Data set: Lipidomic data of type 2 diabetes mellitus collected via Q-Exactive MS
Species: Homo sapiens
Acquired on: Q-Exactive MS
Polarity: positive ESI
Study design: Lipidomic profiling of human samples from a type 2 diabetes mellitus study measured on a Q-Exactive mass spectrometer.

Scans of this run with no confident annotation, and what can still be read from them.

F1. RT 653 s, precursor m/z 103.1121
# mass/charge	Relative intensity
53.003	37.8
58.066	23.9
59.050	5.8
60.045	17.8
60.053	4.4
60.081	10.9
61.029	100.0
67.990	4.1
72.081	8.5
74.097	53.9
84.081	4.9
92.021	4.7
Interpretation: Fragments with one fitting formula: 74.097 C4H12N+, 72.081 C4H10N+, 60.081 C3H10N+, 59.050 C3H7O+.

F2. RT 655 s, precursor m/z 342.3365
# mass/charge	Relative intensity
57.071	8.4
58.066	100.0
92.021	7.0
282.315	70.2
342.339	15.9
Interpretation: C21H44NO2+; most likely C21H43NO2 as [M+H]+. No structure assigned.
Peak formulas, by exact mass: 57.071 = C4H9+ | 58.066 = C3H8N+ | 342.339 = C21H44NO2+ precursor

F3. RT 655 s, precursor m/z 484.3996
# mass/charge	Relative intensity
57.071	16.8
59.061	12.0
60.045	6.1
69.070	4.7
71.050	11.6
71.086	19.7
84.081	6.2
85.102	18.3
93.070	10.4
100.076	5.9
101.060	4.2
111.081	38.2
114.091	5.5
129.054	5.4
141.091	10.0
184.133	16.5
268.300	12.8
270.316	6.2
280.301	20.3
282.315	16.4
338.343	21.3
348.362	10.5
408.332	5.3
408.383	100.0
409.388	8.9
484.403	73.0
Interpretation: Precursor loses C6H10O4 to 338.343. Fragments with one fitting formula: 141.091 C8H13O2+, 129.054 C6H9O3+, 114.091 C6H12NO+, 111.081 C7H11O+, 100.076 C5H10NO+, 93.070 C7H9+, 85.102 C6H13+, 84.081 C5H10N+, 71.086 C5H11+, 71.050 C4H7O+, 60.045 C2H6NO+, 59.061 C2H7N2+.

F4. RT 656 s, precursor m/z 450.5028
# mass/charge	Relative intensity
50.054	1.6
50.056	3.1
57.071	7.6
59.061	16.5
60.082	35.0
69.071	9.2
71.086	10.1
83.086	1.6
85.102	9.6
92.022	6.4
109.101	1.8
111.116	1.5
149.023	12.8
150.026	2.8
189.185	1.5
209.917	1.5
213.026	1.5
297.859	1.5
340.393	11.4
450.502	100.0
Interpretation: C31H64N+; most likely C31H64N as [M]+. No structure assigned.
Peak formulas, by exact mass: 57.071 = C4H9+ | 60.082 = C3H10N+ | 69.071 = C5H9+ | 71.086 = C5H11+ | 83.086 = C6H11+ | 85.102 = C6H13+ | 109.101 = C8H13+ | 111.116 = C8H15+ | 340.393 = C23H50N+ (loss of C8H14) | 450.502 = C31H64N+ precursor

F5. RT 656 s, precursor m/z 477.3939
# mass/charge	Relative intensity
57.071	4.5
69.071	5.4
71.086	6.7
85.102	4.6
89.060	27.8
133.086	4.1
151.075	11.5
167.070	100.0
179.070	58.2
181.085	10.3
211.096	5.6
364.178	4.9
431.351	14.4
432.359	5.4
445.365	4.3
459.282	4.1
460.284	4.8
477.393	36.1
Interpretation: Ion formula probably C30H53O4+.
Peak formulas, by exact mass: 57.071 = C4H9+ | 69.071 = C5H9+ | 71.086 = C5H11+ | 85.102 = C6H13+ | 151.075 = C9H11O2+ | 167.070 = C9H11O3+ | 179.070 = C10H11O3+ | 181.085 = C10H13O3+ | 211.096 = C11H15O4+ | 477.393 = C30H53O4+ precursor

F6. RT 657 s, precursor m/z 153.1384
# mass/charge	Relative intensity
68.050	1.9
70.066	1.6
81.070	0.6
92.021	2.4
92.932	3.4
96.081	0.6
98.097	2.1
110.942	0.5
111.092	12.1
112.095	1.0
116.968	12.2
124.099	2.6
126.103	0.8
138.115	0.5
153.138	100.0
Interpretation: Composition C9H17N2+; not identified further.
Peak formulas, by exact mass: 68.050 = C4H6N+ (loss of C5H11N) | 70.066 = C4H8N+ (loss of C5H9N) | 81.070 = C6H9+ (loss of C3H8N2) | 96.081 = C6H10N+ (loss of C3H7N) | 98.097 = C6H12N+ (loss of C3H5N) | 111.092 = C6H11N2+ (loss of C3H6) | 153.138 = C9H17N2+ precursor

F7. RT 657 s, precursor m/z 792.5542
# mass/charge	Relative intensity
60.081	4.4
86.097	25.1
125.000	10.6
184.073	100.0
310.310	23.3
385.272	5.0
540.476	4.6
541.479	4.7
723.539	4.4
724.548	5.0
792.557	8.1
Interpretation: Ion formula probably C45H79NO8P+.
Peak formulas, by exact mass: 60.081 = C3H10N+ | 86.097 = C5H12N+ | 125.000 = C2H6O4P+ | 184.073 = C5H15NO4P+ | 385.272 = C18H42O6P+ | 792.557 = C45H79NO8P+ precursor

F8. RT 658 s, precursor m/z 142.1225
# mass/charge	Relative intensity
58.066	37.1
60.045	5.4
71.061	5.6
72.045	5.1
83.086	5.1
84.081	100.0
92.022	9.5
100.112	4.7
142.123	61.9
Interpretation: C8H16NO+; most likely C8H15NO as [M+H]+. No structure assigned.
Peak formulas, by exact mass: 58.066 = C3H8N+ (loss of C5H8O) | 60.045 = C2H6NO+ (loss of C6H10) | 72.045 = C3H6NO+ (loss of C5H10) | 83.086 = C6H11+ (loss of C2H5NO) | 84.081 = C5H10N+ (loss of C3H6O) | 100.112 = C6H14N+ (loss of C2H2O) | 142.123 = C8H16NO+ precursor

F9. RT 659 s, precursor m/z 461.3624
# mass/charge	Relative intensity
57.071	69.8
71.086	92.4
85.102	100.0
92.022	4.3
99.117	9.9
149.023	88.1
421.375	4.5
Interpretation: Tentatively CC(C)CCCCCCCCOC(=O)c1ccccc1C(=O)OCCCCCCCC(C)C or a related isomer (C29H48O4, [M+H]+). Class: Benzene and substituted derivatives.
Peak formulas, by exact mass: 57.071 = C4H9+ | 71.086 = C5H11+ | 85.102 = C6H13+ | 99.117 = C7H15+ | 149.023 = C8H5O3+
Structure candidates for C29H48O4 [M+H]+, most likely first: CC(C)CCCCCCCCOC(=O)c1ccccc1C(=O)OCCCCCCCC(C)C 0.16 | 1-O-decyl 2-O-undecyl benzene-1,2-dicarboxylate, CCCCCCCCCCCOC(=O)c1ccccc1C(=O)OCCCCCCCCCC 0.08 | CC(C)CCCCCCCCCCOC(=O)c1ccccc1C(=O)OCCCCCC(C)C 0.05 | 1-O-decyl 2-O-(9-methyldecyl) benzene-1,2-dicarboxylate, CCCCCCCCCCOC(=O)c1ccccc1C(=O)OCCCCCCCCC(C)C 0.04 | 2-O-(8-methylnonyl) 1-O-undecyl benzene-1,2-dicarboxylate, CCCCCCCCCCCOC(=O)c1ccccc1C(=O)OCCCCCCCC(C)C 0.03 | none of these 0.64

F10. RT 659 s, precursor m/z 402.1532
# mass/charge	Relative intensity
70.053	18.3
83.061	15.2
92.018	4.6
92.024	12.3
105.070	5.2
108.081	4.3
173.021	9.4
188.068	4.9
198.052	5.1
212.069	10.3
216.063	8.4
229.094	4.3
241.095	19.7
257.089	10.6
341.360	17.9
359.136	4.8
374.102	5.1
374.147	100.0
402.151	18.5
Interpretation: Fragments with one fitting formula: 105.070 C8H9+, 92.024 C4H2N3+, 83.061 C4H7N2+.

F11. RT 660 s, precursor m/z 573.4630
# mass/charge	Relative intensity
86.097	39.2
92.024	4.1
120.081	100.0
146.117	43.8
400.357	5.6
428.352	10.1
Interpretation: Ranked ion formulas (unconfirmed): C35H61N2O4+ 0.47. Fragments with one fitting formula: 120.081 C8H10N+, 86.097 C5H12N+.

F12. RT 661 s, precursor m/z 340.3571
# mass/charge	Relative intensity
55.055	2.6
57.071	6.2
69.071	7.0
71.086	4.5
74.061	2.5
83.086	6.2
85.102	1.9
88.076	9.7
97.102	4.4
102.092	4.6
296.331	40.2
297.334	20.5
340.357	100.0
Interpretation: Composition C22H46NO+; not identified further.

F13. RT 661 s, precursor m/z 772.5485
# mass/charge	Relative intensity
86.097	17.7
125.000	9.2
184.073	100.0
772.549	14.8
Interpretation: Probably PC 34:3;O, C42H78NO9P, as [M+H]+.
Peak formulas, by exact mass: 86.097 = C5H12N+ | 125.000 = C2H6O4P+ | 184.073 = C5H15NO4P+ | 772.549 = C42H79NO9P+ precursor

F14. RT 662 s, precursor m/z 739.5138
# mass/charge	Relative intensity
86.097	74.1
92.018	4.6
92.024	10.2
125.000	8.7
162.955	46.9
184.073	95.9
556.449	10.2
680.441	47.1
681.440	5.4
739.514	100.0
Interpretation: Fragments with one fitting formula: 92.024 C4H2N3+, 86.097 C5H12N+.

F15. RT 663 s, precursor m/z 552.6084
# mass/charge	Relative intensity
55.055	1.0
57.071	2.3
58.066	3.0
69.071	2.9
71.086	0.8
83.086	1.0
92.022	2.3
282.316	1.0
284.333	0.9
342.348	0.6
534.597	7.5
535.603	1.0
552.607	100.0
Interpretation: C37H78NO+; most likely C37H77NO as [M+H]+. No structure assigned.
Peak formulas, by exact mass: 55.055 = C4H7+ | 57.071 = C4H9+ | 58.066 = C3H8N+ | 69.071 = C5H9+ | 71.086 = C5H11+ | 83.086 = C6H11+ | 282.316 = C19H40N+ | 284.333 = C19H42N+ | 534.597 = C37H76N+ (loss of H2O) | 552.607 = C37H78NO+ precursor
Structure candidates for C37H77NO [M+H]+, most likely first: CCCCCCCCCCCCCCCCCCN(C)CC(O)CCCCCCCCCCCCCCCC (in silico) 0.12 | none of these 0.88
